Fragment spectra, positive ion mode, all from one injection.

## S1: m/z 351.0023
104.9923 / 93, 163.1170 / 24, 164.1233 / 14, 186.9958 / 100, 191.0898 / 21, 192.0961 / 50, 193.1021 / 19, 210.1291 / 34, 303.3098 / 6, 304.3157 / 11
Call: Likely salt cluster ion: C8H12O8Na5+. This scan alone may not settle the call. Estimated probability 0.86. Eluted at 2.6 min.

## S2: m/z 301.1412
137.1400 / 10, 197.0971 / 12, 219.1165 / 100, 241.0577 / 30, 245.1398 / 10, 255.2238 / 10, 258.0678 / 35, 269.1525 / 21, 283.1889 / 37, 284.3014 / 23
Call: Ion formula probably C16H22NaO4+. This scan alone may not settle the call. Eluted at 2.6 min.

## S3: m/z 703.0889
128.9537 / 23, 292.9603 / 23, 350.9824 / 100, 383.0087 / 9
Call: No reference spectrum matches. Candidate ion formulas, none certain: C21H29N4O19P2+ (score 0.20, explains 100%). Eluted at 2.6 min.

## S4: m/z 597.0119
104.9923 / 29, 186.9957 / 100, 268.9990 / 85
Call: Likely salt cluster ion: C14H21O14Na8+. Estimated probability 0.94. Eluted at 2.7 min.

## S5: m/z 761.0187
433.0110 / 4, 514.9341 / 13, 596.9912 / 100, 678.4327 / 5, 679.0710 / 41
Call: Likely salt cluster ion: C18H27O18Na10+. This scan alone may not settle the call. Estimated probability 0.84. Eluted at 2.7 min.

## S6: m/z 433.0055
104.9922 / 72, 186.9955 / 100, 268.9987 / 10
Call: Likely salt cluster ion: C10H15O10Na6+. Estimated probability 0.87. Eluted at 2.7 min.

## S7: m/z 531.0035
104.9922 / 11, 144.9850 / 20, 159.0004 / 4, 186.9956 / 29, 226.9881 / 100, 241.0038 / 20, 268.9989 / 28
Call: Reads as inorganic or metal-containing ion. This scan alone may not settle the call. Estimated probability 0.72. Eluted at 2.7 min.

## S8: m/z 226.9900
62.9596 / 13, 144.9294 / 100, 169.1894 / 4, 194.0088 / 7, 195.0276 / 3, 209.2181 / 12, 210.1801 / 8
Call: Reads as inorganic or metal-containing ion. This scan alone may not settle the call. Estimated probability 0.77. Eluted at 2.8 min.

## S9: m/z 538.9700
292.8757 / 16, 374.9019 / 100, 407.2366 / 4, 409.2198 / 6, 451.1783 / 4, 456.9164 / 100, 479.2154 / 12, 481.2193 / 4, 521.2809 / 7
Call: Reads as inorganic or metal-containing ion. This scan alone may not settle the call. Estimated probability 0.77. Eluted at 2.8 min.

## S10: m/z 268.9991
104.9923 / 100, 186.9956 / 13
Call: Likely salt cluster ion: C6H9O6Na4+. This scan alone may not settle the call. Estimated probability 0.95. Eluted at 2.8 min.

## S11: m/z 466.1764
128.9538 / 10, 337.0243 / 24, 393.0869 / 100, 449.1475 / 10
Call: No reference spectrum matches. Candidate ion formulas, none certain: C28H24N3O4+ (score 0.57, explains 55%); C19H34NO8P2+ (score 0.10, explains 64%). Assuming C28H24N3O4+: fragments: 449.1475 C28H21N2O4+, 393.0869 C24H13N2O4+. Eluted at 2.8 min.

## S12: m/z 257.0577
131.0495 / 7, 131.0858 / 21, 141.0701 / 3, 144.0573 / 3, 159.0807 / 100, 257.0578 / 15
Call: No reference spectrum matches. Candidate ion formulas, none certain: C11H14O5P+ (score 0.61, explains 95%); C12H14ClO4+ (score 0.27, explains 95%); C13H14KO3+ (score 0.12, explains 95%). If right, neutral C11H13O5P, [M+H]+. Assuming C11H14O5P+: fragment formulas: 159.0807 C11H11O+, 131.0858 C10H11+, 131.0495 C9H7O+. Losses from the precursor: H3PO4 to 159.0807. Eluted at 3.0 min.

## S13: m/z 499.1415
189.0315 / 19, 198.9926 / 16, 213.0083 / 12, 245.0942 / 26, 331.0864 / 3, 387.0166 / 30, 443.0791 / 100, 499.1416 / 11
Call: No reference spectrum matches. Candidate ion formulas, none certain: C24H28NaO8S+ (score 0.15, explains 100%). Losses from the precursor: C4H8 to 443.0791. Eluted at 3.1 min.

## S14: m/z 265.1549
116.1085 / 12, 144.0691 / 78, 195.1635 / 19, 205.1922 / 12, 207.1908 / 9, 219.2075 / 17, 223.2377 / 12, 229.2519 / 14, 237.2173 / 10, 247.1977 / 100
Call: Ion formula probably C14H21N2O3+. Much of the strong signal is not assigned to this ion. Eluted at 3.2 min.

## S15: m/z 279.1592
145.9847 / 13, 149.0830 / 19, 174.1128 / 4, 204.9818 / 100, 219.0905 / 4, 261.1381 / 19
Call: The ion is C16H23O4+. This scan alone may not settle the call. Much of the strong signal is not assigned to this ion. Eluted at 3.2 min.

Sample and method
Organism or sample type: Homo sapiens
Instrument: LTQ Velos ETD
Material: cerebrospinal fluid
Clinical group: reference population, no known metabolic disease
Method: LC-MS/MS lipidomics, positive mode
Data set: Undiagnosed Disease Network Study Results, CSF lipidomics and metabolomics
